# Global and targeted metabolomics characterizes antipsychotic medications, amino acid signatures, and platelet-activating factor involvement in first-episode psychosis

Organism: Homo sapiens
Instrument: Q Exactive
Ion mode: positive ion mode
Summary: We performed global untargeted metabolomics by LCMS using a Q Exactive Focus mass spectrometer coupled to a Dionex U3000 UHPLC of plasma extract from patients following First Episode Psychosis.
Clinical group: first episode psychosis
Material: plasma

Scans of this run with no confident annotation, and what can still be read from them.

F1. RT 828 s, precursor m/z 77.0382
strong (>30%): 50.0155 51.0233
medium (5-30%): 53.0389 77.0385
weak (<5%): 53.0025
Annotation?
Tentative composition C6H5+. Estimated probability 0.67.
Peaks:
77.0385 C6H5+ (precursor)
51.0233 C4H3+ loss of C2H2
50.0155 C4H2+•
Chance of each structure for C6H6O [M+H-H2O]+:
0.39 Phenol, Oc1ccccc1
0.61 other

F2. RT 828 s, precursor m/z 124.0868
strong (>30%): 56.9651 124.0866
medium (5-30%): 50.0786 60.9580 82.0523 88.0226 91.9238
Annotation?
Likely inorganic or metal-containing ion. Estimated probability 0.80.

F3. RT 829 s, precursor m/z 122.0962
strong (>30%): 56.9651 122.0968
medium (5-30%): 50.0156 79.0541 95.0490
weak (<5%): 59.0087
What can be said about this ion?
Tentative composition C8H12N+. Some main peaks are unassigned, so the spectrum may be mixed.

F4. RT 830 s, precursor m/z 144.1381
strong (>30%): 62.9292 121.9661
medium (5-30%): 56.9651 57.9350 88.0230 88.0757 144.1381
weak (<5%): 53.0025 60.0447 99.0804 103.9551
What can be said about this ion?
The ion is C8H18NO+. A better scan would help confirm this. Some main peaks are unassigned, so the spectrum may be mixed.

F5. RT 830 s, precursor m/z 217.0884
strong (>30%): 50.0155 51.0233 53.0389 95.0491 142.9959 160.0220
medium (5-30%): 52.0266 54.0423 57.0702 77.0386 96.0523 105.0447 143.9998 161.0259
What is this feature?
Tentative formulas, best first: C10H17O3S+ 0.14. Fragments with one fitting formula: 95.0491 C6H7O+, 57.0702 C4H9+, 53.0389 C4H5+, 51.0233 C4H3+.

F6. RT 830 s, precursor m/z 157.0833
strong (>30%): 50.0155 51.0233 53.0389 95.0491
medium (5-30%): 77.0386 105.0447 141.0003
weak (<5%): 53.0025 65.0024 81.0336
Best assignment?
Tentative formulas, best first: C6H14NaO3+ 0.13.

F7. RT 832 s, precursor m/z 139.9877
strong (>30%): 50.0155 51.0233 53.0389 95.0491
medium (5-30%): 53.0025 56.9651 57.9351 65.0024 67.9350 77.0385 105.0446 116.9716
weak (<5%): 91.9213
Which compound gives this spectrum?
Not annotated.

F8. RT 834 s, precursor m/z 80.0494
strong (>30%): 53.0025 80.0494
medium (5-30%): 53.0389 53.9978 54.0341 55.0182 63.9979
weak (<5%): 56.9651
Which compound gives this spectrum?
The ion is C5H6N+. A better scan would help confirm this. Some main peaks are unassigned, so the spectrum may be mixed.

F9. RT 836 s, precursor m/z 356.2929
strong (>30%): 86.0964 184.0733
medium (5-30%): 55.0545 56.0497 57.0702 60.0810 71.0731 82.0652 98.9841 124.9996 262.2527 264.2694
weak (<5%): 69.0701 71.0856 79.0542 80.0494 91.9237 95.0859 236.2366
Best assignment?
Fragments with one fitting formula: 86.0964 C5H12N+, 82.0652 C5H8N+, 60.0810 C3H10N+, 57.0702 C4H9+, 56.0497 C3H6N+, 55.0545 C4H7+.

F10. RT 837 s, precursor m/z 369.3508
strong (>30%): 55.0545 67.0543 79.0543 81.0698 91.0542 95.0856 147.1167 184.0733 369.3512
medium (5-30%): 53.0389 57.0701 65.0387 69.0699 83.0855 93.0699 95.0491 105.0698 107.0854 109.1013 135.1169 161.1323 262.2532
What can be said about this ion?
Fragments with one fitting formula: 161.1323 C12H17+, 147.1167 C11H15+, 135.1169 C10H15+, 109.1013 C8H13+, 107.0854 C8H11+, 105.0698 C8H9+, 95.0856 C7H11+, 95.0491 C6H7O+, 93.0699 C7H9+, 91.0542 C7H7+, 83.0855 C6H11+, 81.0698 C6H9+, 79.0543 C6H7+, 69.0699 C5H9+, 67.0543 C5H7+, 65.0387 C5H5+, 57.0701 C4H9+, 55.0545 C4H7+, 53.0389 C4H5+. Possible markers: 91.0542 (benzyl or tropylium).

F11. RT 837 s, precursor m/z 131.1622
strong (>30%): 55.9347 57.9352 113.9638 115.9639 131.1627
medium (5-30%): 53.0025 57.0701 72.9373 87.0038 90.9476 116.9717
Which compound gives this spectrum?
Likely inorganic or metal-containing ion. Estimated probability 0.80.

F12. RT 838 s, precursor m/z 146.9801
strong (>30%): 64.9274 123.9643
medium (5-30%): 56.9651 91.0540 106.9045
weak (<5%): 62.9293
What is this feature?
Likely inorganic or metal-containing ion. Estimated probability 0.80.

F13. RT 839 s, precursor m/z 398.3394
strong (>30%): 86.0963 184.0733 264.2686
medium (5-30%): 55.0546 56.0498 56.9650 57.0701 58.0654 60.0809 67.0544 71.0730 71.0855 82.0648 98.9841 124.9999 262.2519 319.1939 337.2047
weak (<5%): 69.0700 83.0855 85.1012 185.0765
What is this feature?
Fragments with one fitting formula: 86.0963 C5H12N+, 82.0648 C5H8N+, 71.0855 C5H11+, 67.0544 C5H7+, 60.0809 C3H10N+, 58.0654 C3H8N+, 57.0701 C4H9+, 56.0498 C3H6N+, 55.0546 C4H7+.

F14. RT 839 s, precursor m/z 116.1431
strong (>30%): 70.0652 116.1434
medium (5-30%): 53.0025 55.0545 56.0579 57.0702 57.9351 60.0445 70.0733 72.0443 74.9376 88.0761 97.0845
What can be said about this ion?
Neutral losses: C3H9N to 57.0702. Fragments with one fitting formula: 57.0702 C4H9+.

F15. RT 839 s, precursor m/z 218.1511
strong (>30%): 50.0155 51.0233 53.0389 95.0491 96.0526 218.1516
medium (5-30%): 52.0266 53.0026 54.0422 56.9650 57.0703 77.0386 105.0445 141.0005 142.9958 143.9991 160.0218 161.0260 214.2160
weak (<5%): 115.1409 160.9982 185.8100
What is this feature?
Fragments with one fitting formula: 95.0491 C6H7O+, 57.0703 C4H9+, 53.0389 C4H5+, 51.0233 C4H3+.
